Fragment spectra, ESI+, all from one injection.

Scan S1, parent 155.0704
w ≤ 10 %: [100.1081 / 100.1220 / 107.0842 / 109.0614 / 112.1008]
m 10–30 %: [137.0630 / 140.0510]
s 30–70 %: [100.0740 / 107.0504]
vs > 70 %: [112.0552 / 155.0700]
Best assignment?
Ion C8H11O3+, likely [M+H]+ of C8H10O3; structure open. RT 134 s.

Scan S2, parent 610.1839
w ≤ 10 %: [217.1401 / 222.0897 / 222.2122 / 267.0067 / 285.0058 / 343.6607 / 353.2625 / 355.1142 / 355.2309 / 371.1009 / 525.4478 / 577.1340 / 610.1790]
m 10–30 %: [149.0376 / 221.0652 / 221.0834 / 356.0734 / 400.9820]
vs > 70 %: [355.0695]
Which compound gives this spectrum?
Likely siloxane background ion. A better scan would help confirm this. RT 321 s.

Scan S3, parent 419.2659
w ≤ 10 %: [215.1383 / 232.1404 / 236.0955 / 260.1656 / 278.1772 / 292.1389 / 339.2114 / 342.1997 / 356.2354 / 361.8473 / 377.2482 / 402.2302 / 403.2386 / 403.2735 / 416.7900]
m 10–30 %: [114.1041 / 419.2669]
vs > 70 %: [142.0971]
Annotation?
Ion C22H35N4O4+, likely [M+H]+ of C22H34N4O4; structure open. Class: Carboxylic acids and derivatives. A better scan would help confirm this. RT 164 s.
Fragment ions: 142.0971 = C6H12N3O+; 215.1383 = C10H19N2O3+; 419.2669 = C22H35N4O4+ (precursor)

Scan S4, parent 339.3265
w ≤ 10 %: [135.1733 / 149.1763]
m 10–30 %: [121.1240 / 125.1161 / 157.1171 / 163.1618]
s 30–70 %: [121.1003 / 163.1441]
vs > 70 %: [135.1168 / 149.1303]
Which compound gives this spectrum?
Ion C22H43O2+, likely [M+H]+ of C22H42O2; structure open. Much of the strong signal is not assigned to this ion. RT 328 s.

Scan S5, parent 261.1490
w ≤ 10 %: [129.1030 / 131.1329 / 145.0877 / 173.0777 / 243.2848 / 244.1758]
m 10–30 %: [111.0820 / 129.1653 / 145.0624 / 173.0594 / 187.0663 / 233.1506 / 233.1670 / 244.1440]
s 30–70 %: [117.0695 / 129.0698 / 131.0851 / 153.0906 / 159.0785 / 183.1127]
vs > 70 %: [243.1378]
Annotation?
Ion C16H21O3+, likely [M+H]+ of C16H20O3; structure open. RT 193 s.
Structure candidates for C16H20O3 [M+H]+, most likely first: 3-(1-benzyl-2-oxocyclohexyl)propanoic acid, O=C(O)CCC1(Cc2ccccc2)CCCCC1=O (0.08); Lahorenoic acid A, CC(=O)C=Cc1ccccc1CCCCCC(=O)O (0.03); none of these (0.89)
Fragment ions: 117.0695 = C9H9+ (loss of C7H12O3); 129.0698 = C10H9+ (loss of C6H12O3); 131.0851 = C10H11+ (loss of C6H10O3); 153.0906 = C9H13O2+ (loss of C7H8O); 173.0594 = C11H9O2+ (loss of C5H12O); 243.1378 = C16H19O2+ (loss of H2O)

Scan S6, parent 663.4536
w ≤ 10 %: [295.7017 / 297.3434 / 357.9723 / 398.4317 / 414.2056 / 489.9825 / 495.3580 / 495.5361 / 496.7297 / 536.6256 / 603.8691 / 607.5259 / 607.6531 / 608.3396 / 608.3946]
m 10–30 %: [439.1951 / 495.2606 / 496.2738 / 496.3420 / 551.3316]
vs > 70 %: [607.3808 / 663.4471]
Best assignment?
Ion C42H64O4P+, likely [M+H]+ of C42H63O4P; structure open. RT 414 s.

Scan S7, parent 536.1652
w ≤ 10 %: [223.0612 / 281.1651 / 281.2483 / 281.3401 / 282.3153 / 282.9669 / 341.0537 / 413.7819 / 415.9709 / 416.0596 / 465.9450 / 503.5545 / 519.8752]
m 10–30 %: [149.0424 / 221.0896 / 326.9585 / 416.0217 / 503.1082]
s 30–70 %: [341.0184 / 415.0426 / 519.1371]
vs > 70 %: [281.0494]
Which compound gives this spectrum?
Likely siloxane background ion. A better scan would help confirm this. RT 347 s.

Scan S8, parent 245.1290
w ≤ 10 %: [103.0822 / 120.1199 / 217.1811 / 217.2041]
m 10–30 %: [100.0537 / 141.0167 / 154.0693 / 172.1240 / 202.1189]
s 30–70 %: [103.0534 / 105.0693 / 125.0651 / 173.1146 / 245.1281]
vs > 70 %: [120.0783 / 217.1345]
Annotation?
Ion C14H17N2O2+, likely [M+H]+ of C14H16N2O2; structure open. Much of the strong signal is not assigned to this ion. RT 116 s.

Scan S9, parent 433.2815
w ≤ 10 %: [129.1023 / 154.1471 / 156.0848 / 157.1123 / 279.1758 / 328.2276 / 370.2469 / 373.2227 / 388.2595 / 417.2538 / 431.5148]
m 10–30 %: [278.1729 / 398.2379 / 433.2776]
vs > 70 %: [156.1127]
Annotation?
Tentative composition C23H37N4O4+. RT 173 s.
Fragment ions: 156.1127 = C7H14N3O+; 328.2276 = C21H30NO2+ (loss of C2H7N3O2); 370.2469 = C22H32N3O2+ (loss of CH5NO2); 433.2776 = C23H37N4O4+ (precursor)

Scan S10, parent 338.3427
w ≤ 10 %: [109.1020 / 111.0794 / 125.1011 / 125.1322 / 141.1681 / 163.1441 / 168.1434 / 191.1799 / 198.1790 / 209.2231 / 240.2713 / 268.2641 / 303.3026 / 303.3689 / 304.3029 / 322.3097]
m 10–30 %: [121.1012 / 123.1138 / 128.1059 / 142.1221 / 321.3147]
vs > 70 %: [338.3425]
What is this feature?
Probably FA 22:1 amide, C22H43NO, as [M+H]+. RT 369 s.
Fragment ions: 109.1020 = C8H13+; 111.0794 = C7H11O+; 121.1012 = C9H13+; 125.1322 = C9H17+; 128.1059 = C7H14NO+; 142.1221 = C8H16NO+ (loss of C14H28); 268.2641 = C17H34NO+ (loss of C5H10); 303.3026 = C22H39+ (loss of H2O + NH3); 321.3147 = C22H41O+ (loss of NH3); 322.3097 = C21H40NO+ (loss of CH4); 338.3425 = C22H44NO+ (precursor)

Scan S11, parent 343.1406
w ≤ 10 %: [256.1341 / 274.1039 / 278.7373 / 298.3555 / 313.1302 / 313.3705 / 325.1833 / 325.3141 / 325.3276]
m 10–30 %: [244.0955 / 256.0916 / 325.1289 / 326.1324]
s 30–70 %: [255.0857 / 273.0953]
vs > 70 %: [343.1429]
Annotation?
Neutral losses: H2O to 325.1289, CH2O to 313.1302. No confident formula. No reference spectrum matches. RT 137 s.

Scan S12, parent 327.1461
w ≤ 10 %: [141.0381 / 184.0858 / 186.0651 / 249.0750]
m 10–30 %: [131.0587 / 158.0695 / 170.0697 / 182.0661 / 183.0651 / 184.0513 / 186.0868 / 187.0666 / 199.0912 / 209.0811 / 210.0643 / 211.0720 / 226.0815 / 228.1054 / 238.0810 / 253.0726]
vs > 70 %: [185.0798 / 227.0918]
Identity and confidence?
Tentative composition C17H19N4O3+. A better scan would help confirm this. RT 121 s.
Structure candidates for C17H18N4O3 [M+H]+, most likely first: Neolymphostinol A, CC(C)C(=O)Nc1cc(=N)c2ncc3cc(C(=O)CCO)[nH]c1c32 (0.08); CCCC(=O)Nc1cc(N)c2c3c(cc(C(=O)CCO)nc13)C=N2 (0.05); none of these (0.87)
Fragment ions: 170.0697 = C10H8N3+ (loss of C7H11NO3); 183.0651 = C10H7N4+ (loss of C7H12O3); 184.0858 = C11H10N3+ (loss of C6H9NO3); 185.0798 = C7H11N3O3+•; 186.0651 = C10H8N3O+ (loss of C7H11NO2); 186.0868 = C7H12N3O3+ (loss of C10H7N); 209.0811 = C12H9N4+ (loss of C5H10O3); 210.0643 = C12H8N3O+ (loss of C5H11NO2); 211.0720 = C12H9N3O+•; 227.0918 = C12H11N4O+ (loss of C5H8O2); 249.0750 = C14H9N4O+ (loss of C3H10O2); 253.0726 = C13H9N4O2+ (loss of C4H10O)

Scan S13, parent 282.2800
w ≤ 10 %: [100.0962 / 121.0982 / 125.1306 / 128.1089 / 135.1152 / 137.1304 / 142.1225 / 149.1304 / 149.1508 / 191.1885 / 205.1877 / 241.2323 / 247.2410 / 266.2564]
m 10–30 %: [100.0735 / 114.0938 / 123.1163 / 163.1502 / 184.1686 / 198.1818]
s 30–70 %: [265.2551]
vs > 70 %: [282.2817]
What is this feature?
Neutral losses: H2O + NH3 to 247.2410. Small ions: 123.1163 C9H15+. No confident formula. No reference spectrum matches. RT 313 s.

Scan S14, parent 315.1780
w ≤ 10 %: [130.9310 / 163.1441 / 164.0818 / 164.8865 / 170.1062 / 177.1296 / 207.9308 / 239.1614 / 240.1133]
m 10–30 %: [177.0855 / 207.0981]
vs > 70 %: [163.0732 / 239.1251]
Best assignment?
No confident formula. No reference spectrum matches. RT 144 s.

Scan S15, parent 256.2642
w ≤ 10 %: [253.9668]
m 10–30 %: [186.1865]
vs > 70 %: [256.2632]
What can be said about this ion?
Tentative composition C16H34NO+. A better scan would help confirm this. RT 312 s.

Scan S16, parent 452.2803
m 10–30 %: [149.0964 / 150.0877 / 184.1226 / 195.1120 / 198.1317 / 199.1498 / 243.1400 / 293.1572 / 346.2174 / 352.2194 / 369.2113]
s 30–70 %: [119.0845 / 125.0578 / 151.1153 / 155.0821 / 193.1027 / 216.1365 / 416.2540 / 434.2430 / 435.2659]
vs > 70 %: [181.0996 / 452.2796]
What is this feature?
Small ions: 149.0964 C10H13O+. No confident formula. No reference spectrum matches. RT 171 s.

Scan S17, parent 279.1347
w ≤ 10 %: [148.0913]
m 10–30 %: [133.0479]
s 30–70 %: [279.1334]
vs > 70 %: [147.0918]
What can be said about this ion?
Likely alpha-ribazole, Cc1cc2ncn(C3OC(CO)C(O)C3O)c2cc1C (C14H18N2O4, [M+H]+). A better scan would help confirm this. RT 94 s.
Structure candidates for C14H18N2O4 [M+H]+, most likely first: alpha-ribazole, Cc1cc2ncn(C3OC(CO)C(O)C3O)c2cc1C (0.77); none of these (0.23)
Fragment ions: 147.0918 = C9H11N2+ (loss of C5H8O4); 279.1334 = C14H19N2O4+ (precursor)

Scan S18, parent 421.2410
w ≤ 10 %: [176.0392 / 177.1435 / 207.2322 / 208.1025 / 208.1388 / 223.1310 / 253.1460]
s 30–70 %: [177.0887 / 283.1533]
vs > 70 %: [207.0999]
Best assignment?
Likely COCOCN(COC)c1nc(N(COC)COC)nc(N(COC)COC)n1 (C16H32N6O7, [M+H]+). Class: Organonitrogen compounds. RT 175 s.
Structure candidates for C16H32N6O7 [M+H]+, most likely first: COCOCN(COC)c1nc(N(COC)COC)nc(N(COC)COC)n1 (0.75); none of these (0.25)
Fragment ions: 177.0887 = C7H9N6+

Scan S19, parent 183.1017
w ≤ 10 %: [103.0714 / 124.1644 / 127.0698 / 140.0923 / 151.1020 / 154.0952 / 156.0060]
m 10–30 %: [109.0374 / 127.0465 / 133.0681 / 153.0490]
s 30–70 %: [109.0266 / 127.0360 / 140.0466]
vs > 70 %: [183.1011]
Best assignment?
Tentative composition C10H15O3+. RT 180 s.

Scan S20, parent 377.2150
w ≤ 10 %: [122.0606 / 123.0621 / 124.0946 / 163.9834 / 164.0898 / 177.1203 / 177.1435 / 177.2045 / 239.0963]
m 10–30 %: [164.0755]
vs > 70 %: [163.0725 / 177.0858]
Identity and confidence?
[M+H]+ of C14H28N6O6; probably COCN(CO)c1nc(N(COC)COC)nc(N(COC)COC)n1 or a near isomer. RT 149 s.
Structure candidates for C14H28N6O6 [M+H]+, most likely first: COCN(CO)c1nc(N(COC)COC)nc(N(COC)COC)n1 (0.47); COCN(COC)c1nc(N(COC)COC)nc(N(COC)OC)n1 (0.09); none of these (0.44)
Fragment ions: 122.0606 = C7H8NO+; 163.0725 = C6H7N6+; 177.0858 = C6H13N2O4+

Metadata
Source: Salinispora goodfellowii
Mass spectrometer: 6520 Quadrupole Time-of-Flight LC/MS
Preparation in this study: Cultures grown in A1 medium, extracted with ethyl acetate at day 7 and 12; LC-MS on an Agilent 6520 Q-TOF, positive ionization.
Strain: CNY_666
Extract: ethyl acetate
Medium: A1 medium
Time: day 12
Setting: isolation site: Madeira Islands
Project: Salinispora chemotyping project
MassIVE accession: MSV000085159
